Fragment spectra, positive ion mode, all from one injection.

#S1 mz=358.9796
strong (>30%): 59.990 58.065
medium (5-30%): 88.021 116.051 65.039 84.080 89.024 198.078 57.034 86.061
By mass alone: 86.061 C4H8NO+, 65.039 C5H5+, 58.065 C3H8N+, 57.034 C3H5O+. No confident formula. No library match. Elutes at 4.3 min.

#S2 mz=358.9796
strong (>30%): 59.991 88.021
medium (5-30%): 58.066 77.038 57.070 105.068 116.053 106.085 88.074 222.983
By mass alone: 106.085 C4H12NO2+, 77.038 C6H5+, 58.066 C3H8N+, 57.070 C4H9+. No confident formula. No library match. Elutes at 4.2 min.

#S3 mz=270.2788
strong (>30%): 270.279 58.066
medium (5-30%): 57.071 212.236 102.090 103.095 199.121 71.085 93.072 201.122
C17H36NO+; most likely C17H35NO as [M+H]+. No structure assigned. Estimated probability 0.77. Elutes at 4.2 min.
Annotated peaks: 270.279 = C17H36NO+ precursor; 102.090 = C5H12NO+; 71.085 = C5H11+; 58.066 = C3H8N+; 57.071 = C4H9+

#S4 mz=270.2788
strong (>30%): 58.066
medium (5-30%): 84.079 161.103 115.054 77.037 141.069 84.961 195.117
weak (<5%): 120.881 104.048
Ion formula C17H36NO+; adduct and structure open. A better scan would help confirm this. Estimated probability 0.94. Elutes at 4.2 min.
Annotated peaks: 58.066 = C3H8N+

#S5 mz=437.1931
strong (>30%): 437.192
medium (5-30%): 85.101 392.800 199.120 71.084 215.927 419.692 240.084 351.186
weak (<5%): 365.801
Tentative composition C24H30NaO6+. A better scan would help confirm this. Elutes at 4.3 min.

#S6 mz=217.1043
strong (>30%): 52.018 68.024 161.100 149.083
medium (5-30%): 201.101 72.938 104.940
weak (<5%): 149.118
Tentatively OCNc1nc(NCO)nc(NCO)n1 (C6H12N6O3, [M+H]+). Estimated probability 0.63. Elutes at 4.4 min.
Annotated peaks: 52.018 = C3H2N+

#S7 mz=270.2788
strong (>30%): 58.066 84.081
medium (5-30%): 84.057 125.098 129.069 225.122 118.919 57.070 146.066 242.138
Tentative composition C17H36NO+. Elutes at 4.2 min.

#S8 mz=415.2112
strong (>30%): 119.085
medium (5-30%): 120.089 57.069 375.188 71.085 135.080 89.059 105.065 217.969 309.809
Tentative composition C24H31O6+. Estimated probability 0.79. Elutes at 4.3 min.
Annotated peaks: 135.080 = C9H11O+; 119.085 = C9H11+; 71.085 = C5H11+; 57.069 = C4H9+

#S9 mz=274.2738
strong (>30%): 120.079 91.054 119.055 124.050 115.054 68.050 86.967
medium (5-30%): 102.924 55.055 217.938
Tentative composition C16H36NO2+. Elutes at 4.2 min.

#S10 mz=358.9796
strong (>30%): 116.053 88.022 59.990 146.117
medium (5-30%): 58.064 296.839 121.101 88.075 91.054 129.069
By mass alone: 129.069 C10H9+, 121.101 C9H13+, 91.054 C7H7+, 88.075 C4H10NO+, 58.064 C3H8N+. No confident formula. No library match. Elutes at 4.3 min.

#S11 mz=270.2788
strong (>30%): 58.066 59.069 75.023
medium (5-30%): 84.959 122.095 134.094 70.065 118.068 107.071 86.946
Tentative composition C17H36NO+. Elutes at 4.3 min.

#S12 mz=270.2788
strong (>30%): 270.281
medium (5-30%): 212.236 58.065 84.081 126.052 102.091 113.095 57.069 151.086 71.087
Ranked ion formulas (unconfirmed): C17H36NO+, score 0.51. If right, neutral C17H35NO, [M+H]+. Assuming C17H36NO+: peaks explained: 212.236 C14H30N+, 113.095 C7H13O+, 102.091 C5H12NO+, 84.081 C5H10N+, 58.065 C3H8N+, 57.069 C4H9+. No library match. Elutes at 4.2 min.

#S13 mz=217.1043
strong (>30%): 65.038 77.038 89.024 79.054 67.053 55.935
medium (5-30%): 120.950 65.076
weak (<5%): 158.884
By mass alone: 79.054 C6H7+, 77.038 C6H5+, 65.038 C5H5+. Ranked ion formulas (unconfirmed): C8H18NaO5+, score 0.13. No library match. Elutes at 4.4 min.

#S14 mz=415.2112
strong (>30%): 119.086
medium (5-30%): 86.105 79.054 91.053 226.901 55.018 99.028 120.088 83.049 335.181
Ion formula C24H31O6+; adduct and structure open. A better scan would help confirm this. Estimated probability 0.95. Elutes at 4.4 min.
Annotated peaks: 119.086 = C9H11+; 83.049 = C5H7O+; 79.054 = C6H7+; 55.018 = C3H3O+
Structure candidates, most likely first: Schizandrin, COc1cc2c(c(OC)c1OC)-c1c(cc(OC)c(OC)c1OC)CC(C)(O)C(C)C2 as [M+H-H2O]+ (0.12); Dimethyldibenzylidene sorbitol, Cc1ccc(C2OC3COC(c4ccc(C)c(C)c4)OC3C(C(O)CO)O2)cc1C as [M+H]+ (0.09); CCc1ccc(C2OC3COC(c4ccc(CC)cc4)OC3C(C(O)CO)O2)cc1 as [M+H]+ (0.03); not listed (0.76)

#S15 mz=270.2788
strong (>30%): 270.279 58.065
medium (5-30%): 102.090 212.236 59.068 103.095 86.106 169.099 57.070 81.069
Ion formula C17H36NO+; adduct and structure open. A better scan would help confirm this. Estimated probability 0.93. Elutes at 4.3 min.
Annotated peaks: 270.279 = C17H36NO+ precursor; 212.236 = C14H30N+ (loss of C3H6O); 81.069 = C6H9+; 58.065 = C3H8N+; 57.070 = C4H9+

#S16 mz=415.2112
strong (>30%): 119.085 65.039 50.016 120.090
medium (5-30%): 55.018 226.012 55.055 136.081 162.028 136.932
Tentative composition C24H31O6+. Estimated probability 0.71. Elutes at 4.4 min.
Annotated peaks: 119.085 = C9H11+; 65.039 = C5H5+; 55.055 = C4H7+; 55.018 = C3H3O+; 50.016 = C4H2+•
Structure candidates, most likely first: Schizandrin, COc1cc2c(c(OC)c1OC)-c1c(cc(OC)c(OC)c1OC)CC(C)(O)C(C)C2 as [M+H-H2O]+ (0.11); Dimethyldibenzylidene sorbitol, Cc1ccc(C2OC3COC(c4ccc(C)c(C)c4)OC3C(C(O)CO)O2)cc1C as [M+H]+ (0.03); not listed (0.86)

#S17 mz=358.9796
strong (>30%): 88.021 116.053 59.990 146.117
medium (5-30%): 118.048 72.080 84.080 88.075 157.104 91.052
By mass alone: 88.075 C4H10NO+, 84.080 C5H10N+, 72.080 C4H10N+. No confident formula. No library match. Elutes at 4.3 min.

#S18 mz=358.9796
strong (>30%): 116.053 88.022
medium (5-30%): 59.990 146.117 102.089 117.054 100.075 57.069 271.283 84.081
By mass alone: 84.081 C5H10N+, 57.069 C4H9+. No confident formula. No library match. Elutes at 4.2 min.

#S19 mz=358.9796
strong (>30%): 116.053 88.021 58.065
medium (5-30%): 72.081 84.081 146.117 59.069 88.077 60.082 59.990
By mass alone: 84.081 C5H10N+, 72.081 C4H10N+, 60.082 C3H10N+, 58.065 C3H8N+. No confident formula. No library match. Elutes at 4.2 min.

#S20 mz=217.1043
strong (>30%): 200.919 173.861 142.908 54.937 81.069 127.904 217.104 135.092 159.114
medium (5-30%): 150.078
By mass alone: 81.069 C6H9+. No confident formula. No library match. Elutes at 4.3 min.

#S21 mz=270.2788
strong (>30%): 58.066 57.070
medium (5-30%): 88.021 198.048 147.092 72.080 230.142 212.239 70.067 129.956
Tentative composition C17H36NO+. Estimated probability 0.85. Elutes at 4.2 min.
Annotated peaks: 72.080 = C4H10N+; 58.066 = C3H8N+; 57.070 = C4H9+

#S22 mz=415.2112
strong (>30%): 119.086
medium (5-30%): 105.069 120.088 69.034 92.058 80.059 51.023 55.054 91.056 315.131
Tentative composition C24H31O6+. Estimated probability 0.87. Elutes at 4.2 min.
Annotated peaks: 119.086 = C9H11+; 69.034 = C4H5O+; 55.054 = C4H7+; 51.023 = C4H3+

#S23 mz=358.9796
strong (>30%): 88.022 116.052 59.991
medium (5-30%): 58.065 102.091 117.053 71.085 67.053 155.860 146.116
By mass alone: 71.085 C5H11+, 58.065 C3H8N+. No confident formula. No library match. Elutes at 4.3 min.

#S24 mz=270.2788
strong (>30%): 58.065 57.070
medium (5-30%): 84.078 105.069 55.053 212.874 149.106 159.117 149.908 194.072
Tentative composition C17H36NO+. Estimated probability 0.88. Elutes at 4.4 min.
Annotated peaks: 58.065 = C3H8N+; 57.070 = C4H9+

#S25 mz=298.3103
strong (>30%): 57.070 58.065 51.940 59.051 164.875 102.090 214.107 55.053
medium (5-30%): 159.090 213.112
C19H40NO+; most likely C19H39NO as [M+H]+. No structure assigned. Some main peaks are unassigned, so the spectrum may be mixed. Elutes at 4.4 min.

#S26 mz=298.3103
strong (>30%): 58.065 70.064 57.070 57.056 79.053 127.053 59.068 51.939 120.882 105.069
Ion formula C19H40NO+; adduct and structure open. Some main peaks are unassigned, so the spectrum may be mixed. Elutes at 4.3 min.

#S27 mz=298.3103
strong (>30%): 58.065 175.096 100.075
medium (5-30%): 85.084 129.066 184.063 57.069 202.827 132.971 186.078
Ion formula C19H40NO+; adduct and structure open. Some main peaks are unassigned, so the spectrum may be mixed. Elutes at 4.3 min.

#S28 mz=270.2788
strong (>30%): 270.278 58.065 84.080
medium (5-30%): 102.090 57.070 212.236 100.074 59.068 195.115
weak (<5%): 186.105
C17H36NO+; most likely C17H36NO as [M]+. No structure assigned. Estimated probability 0.85. Elutes at 4.3 min.
Annotated peaks: 270.278 = C17H36NO+ precursor; 212.236 = C14H30N+ (loss of C3H6O); 102.090 = C5H12NO+; 84.080 = C5H10N+; 58.065 = C3H8N+; 57.070 = C4H9+
Structure candidates for C17H36NO [M]+, most likely first: dodecyl-[(E)-3-hydroxyprop-1-enyl]-dimethylazanium, CCCCCCCCCCCC[N+](C)(C)C=CCO (0.27); dodecyl-dimethyl-(oxiran-2-ylmethyl)azanium, CCCCCCCCCCCC[N+](C)(C)CC1CO1 (0.10); dodecyl-dimethyl-(2-oxopropyl)azanium, CCCCCCCCCCCC[N+](C)(C)CC(C)=O (0.04); not listed (0.59)

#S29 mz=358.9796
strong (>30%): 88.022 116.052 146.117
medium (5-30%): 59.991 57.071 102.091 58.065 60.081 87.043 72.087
By mass alone: 87.043 C4H7O2+, 60.081 C3H10N+, 58.065 C3H8N+. No confident formula. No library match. Elutes at 4.3 min.

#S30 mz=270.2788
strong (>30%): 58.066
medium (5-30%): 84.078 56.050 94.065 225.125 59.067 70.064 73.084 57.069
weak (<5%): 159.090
C17H36NO+; most likely C17H35NO as [M+H]+. No structure assigned. A better scan would help confirm this. Estimated probability 0.89. Elutes at 4.3 min.
Annotated peaks: 70.064 = C4H8N+; 58.066 = C3H8N+; 56.050 = C3H6N+
Structure candidates for C17H35NO [M+H]+, most likely first: 4-tridecylmorpholine, CCCCCCCCCCCCCN1CCOCC1 (0.31); not listed (0.69)

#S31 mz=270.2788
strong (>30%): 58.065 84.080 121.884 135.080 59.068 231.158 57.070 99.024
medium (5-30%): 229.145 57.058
Tentative composition C17H36NO+. Estimated probability 0.84. Elutes at 4.3 min.
Annotated peaks: 84.080 = C5H10N+; 58.065 = C3H8N+; 57.070 = C4H9+

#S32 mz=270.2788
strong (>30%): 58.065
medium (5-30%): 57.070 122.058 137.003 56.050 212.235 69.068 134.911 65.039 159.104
Tentative composition C17H36NO+. Estimated probability 0.78. Elutes at 4.3 min.
Annotated peaks: 65.039 = C5H5+; 58.065 = C3H8N+; 57.070 = C4H9+; 56.050 = C3H6N+

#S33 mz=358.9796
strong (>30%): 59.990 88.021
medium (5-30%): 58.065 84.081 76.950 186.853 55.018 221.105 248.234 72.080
By mass alone: 84.081 C5H10N+, 72.080 C4H10N+, 58.065 C3H8N+, 55.018 C3H3O+. No confident formula. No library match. Elutes at 4.2 min.

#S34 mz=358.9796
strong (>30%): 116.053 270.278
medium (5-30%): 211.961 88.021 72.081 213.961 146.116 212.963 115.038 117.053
By mass alone: 115.038 C5H7O3+, 72.081 C4H10N+. No confident formula. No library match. Elutes at 4.3 min.

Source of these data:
MS platform: 6545 Q-TOF LC/MS
Study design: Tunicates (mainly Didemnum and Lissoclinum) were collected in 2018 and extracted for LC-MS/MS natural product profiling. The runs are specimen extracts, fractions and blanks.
Method: Agilent 6545 Q-TOF LC/MS
Run type: blank
Project: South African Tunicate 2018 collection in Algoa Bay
